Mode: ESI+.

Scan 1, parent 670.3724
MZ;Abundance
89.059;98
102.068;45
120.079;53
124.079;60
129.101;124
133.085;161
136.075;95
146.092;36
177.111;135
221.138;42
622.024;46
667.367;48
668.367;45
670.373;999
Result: Low-mass fragments fit 136.075 C8H10NO+, 120.079 C8H10N+, 89.059 C4H9O2+. No confident formula. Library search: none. Retention time: 4.1 min.

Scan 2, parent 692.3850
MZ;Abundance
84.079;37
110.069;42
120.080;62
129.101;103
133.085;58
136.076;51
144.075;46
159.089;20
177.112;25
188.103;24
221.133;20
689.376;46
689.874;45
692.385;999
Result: Low-mass fragments fit 144.075 C5H10N3O2+, 129.101 C6H13N2O+, 120.080 C8H10N+. No confident formula. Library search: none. Retention time: 4.1 min.

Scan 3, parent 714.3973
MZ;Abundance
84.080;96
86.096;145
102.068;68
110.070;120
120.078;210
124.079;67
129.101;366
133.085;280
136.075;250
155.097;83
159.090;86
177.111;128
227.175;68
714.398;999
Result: Low-mass fragments fit 159.090 C10H11N2+, 136.075 C8H10NO+, 110.070 C5H8N3+, 86.096 C5H12N+, 84.080 C5H10N+. No confident formula. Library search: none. Retention time: 4.1 min.

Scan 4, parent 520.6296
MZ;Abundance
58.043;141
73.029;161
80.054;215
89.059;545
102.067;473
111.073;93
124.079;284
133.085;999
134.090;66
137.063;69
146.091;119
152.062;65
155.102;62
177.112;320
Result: Low-mass fragments fit 146.091 C5H12N3O2+, 89.059 C4H9O2+. No confident formula. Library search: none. Retention time: 4.2 min.

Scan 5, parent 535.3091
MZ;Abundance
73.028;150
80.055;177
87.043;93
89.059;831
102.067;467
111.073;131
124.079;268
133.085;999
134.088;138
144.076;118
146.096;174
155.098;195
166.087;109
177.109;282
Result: Low-mass fragments fit 146.096 C10H12N+, 144.076 C5H10N3O2+, 89.059 C4H9O2+, 87.043 C4H7O2+, 73.028 C3H5O2+. No confident formula. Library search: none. Retention time: 4.2 min.

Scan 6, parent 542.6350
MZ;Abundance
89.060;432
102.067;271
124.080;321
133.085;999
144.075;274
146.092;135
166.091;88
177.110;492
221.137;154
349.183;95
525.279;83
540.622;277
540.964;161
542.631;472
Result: Low-mass fragments fit 144.075 C5H10N3O2+. No confident formula. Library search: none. Retention time: 4.2 min.

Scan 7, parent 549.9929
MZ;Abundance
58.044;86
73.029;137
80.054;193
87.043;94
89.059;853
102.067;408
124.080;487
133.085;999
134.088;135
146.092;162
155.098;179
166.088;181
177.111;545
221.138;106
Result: Low-mass fragments fit 89.059 C4H9O2+, 87.043 C4H7O2+. No confident formula. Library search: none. Retention time: 4.3 min.

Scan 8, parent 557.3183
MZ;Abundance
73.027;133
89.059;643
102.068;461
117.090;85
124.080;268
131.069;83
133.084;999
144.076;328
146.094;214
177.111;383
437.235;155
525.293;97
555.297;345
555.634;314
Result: Low-mass fragments fit 144.076 C5H10N3O2+, 131.069 C6H11O3+, 117.090 C6H13O2+, 89.059 C4H9O2+, 73.027 C3H5O2+. No confident formula. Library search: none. Retention time: 4.3 min.

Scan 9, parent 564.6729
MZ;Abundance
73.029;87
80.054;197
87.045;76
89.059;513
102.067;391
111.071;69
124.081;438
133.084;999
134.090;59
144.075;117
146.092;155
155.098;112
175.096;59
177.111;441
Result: Low-mass fragments fit 144.075 C5H10N3O2+, 89.059 C4H9O2+, 73.029 C3H5O2+. No confident formula. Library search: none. Retention time: 4.3 min.

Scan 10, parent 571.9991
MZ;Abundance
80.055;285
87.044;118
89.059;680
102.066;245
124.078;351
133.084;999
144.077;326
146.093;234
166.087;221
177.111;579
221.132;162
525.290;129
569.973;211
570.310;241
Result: Low-mass fragments fit 89.059 C4H9O2+, 87.044 C4H7O2+. No confident formula. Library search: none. Retention time: 4.3 min.

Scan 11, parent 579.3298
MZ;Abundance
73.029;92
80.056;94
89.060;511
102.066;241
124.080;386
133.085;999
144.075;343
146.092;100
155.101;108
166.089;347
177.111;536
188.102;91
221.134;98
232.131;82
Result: Low-mass fragments fit 144.075 C5H10N3O2+, 89.060 C4H9O2+. No confident formula. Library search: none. Retention time: 4.3 min.

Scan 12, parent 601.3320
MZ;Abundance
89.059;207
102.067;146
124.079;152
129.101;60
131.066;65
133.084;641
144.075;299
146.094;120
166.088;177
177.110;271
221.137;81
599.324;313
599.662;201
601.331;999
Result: Low-mass fragments fit 129.101 C6H13N2O+, 89.059 C4H9O2+. No confident formula. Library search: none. Retention time: 4.3 min.

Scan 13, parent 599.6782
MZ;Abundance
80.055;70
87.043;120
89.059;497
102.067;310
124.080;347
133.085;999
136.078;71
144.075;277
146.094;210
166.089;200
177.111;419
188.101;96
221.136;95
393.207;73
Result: Low-mass fragments fit 89.059 C4H9O2+, 87.043 C4H7O2+. No confident formula. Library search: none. Retention time: 4.3 min.

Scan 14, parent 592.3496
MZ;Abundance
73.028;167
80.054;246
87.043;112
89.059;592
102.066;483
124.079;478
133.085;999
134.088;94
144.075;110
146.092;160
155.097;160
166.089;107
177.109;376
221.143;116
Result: Low-mass fragments fit 144.075 C5H10N3O2+, 89.059 C4H9O2+, 87.043 C4H7O2+, 73.028 C3H5O2+. No confident formula. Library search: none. Retention time: 4.3 min.

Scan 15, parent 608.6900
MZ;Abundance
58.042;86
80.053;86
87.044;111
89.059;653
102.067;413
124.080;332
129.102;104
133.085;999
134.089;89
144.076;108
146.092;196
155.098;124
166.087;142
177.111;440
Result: Low-mass fragments fit 146.092 C5H12N3O2+, 144.076 C5H10N3O2+, 129.102 C6H13N2O+, 89.059 C4H9O2+, 87.044 C4H7O2+. No confident formula. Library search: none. Retention time: 4.3 min.

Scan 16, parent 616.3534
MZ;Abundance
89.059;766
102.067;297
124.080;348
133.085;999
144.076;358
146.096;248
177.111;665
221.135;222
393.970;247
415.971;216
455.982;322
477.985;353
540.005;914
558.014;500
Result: Low-mass fragments fit 146.096 C10H12N+, 89.059 C4H9O2+. No confident formula. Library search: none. Retention time: 4.4 min.

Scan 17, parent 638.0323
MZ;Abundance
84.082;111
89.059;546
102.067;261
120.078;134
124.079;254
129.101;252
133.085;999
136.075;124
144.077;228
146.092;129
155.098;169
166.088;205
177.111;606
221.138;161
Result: Low-mass fragments fit 136.075 C8H10NO+, 129.101 C6H13N2O+, 89.059 C4H9O2+. No confident formula. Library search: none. Retention time: 4.4 min.

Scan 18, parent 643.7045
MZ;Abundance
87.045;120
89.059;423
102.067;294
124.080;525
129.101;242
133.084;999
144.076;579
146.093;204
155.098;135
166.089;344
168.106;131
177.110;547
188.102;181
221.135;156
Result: Low-mass fragments fit 129.101 C6H13N2O+, 89.059 C4H9O2+. No confident formula. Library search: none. Retention time: 4.4 min.

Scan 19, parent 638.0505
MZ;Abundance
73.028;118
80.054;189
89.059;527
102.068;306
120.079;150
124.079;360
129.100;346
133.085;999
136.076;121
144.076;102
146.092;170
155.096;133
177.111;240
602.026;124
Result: Mass differences fit 2 H2O to 602.026. Low-mass fragments fit 89.059 C4H9O2+, 73.028 C3H5O2+. No confident formula. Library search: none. Retention time: 4.4 min.

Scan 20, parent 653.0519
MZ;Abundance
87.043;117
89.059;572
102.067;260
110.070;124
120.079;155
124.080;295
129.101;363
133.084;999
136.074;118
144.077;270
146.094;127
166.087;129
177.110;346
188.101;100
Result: Low-mass fragments fit 136.074 C8H10NO+, 110.070 C5H8N3+, 89.059 C4H9O2+, 87.043 C4H7O2+. No confident formula. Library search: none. Retention time: 4.4 min.

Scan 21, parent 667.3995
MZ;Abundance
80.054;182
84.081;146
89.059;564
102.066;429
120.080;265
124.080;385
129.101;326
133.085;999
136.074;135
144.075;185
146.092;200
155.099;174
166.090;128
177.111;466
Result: Low-mass fragments fit 144.075 C5H10N3O2+, 120.080 C8H10N+, 89.059 C4H9O2+, 84.081 C5H10N+. No confident formula. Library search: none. Retention time: 4.4 min.

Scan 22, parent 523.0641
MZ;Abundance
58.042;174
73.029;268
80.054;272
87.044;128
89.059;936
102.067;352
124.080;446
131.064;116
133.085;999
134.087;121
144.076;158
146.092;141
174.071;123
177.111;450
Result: Low-mass fragments fit 144.076 C5H10N3O2+, 89.059 C4H9O2+. No confident formula. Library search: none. Retention time: 4.4 min.

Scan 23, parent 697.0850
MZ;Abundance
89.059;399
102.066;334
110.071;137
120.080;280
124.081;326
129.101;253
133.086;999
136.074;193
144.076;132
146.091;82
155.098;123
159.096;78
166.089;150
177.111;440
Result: Low-mass fragments fit 146.091 C5H12N3O2+, 120.080 C8H10N+, 89.059 C4H9O2+. No confident formula. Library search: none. Retention time: 4.5 min.

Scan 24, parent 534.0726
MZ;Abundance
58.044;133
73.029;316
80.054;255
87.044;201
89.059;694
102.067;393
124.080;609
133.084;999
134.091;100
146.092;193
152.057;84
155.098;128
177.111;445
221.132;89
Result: Low-mass fragments fit 89.059 C4H9O2+. No confident formula. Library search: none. Retention time: 4.5 min.

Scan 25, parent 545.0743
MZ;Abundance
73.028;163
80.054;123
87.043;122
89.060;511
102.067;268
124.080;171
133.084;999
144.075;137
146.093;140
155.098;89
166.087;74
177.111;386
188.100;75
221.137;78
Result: Low-mass fragments fit 87.043 C4H7O2+, 73.028 C3H5O2+. No confident formula. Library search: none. Retention time: 4.5 min.

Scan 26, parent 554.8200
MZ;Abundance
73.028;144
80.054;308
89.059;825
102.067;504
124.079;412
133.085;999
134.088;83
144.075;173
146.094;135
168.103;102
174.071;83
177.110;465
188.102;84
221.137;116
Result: Low-mass fragments fit 89.059 C4H9O2+, 73.028 C3H5O2+. No confident formula. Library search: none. Retention time: 4.5 min.

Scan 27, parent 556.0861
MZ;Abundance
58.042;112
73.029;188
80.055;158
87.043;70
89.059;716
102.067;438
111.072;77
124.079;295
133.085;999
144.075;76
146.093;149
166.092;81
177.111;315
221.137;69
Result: Low-mass fragments fit 89.059 C4H9O2+, 87.043 C4H7O2+. No confident formula. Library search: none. Retention time: 4.5 min.

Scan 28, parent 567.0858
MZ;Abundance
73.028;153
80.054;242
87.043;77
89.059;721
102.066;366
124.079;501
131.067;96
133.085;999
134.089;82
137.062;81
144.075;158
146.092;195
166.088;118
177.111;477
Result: Low-mass fragments fit 144.075 C5H10N3O2+, 89.059 C4H9O2+, 87.043 C4H7O2+, 73.028 C3H5O2+. No confident formula. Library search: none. Retention time: 4.5 min.

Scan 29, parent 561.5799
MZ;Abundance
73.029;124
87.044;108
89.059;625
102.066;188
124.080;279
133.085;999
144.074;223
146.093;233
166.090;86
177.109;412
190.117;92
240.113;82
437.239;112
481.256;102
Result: Low-mass fragments fit 102.066 C3H8N3O+, 89.059 C4H9O2+, 87.044 C4H7O2+. No confident formula. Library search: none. Retention time: 4.5 min.

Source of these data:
Sample origin: Homo sapiens
Acquired on: impact
Material: intestinal biopsy
Clinical group: inflammatory bowel disease
Accession: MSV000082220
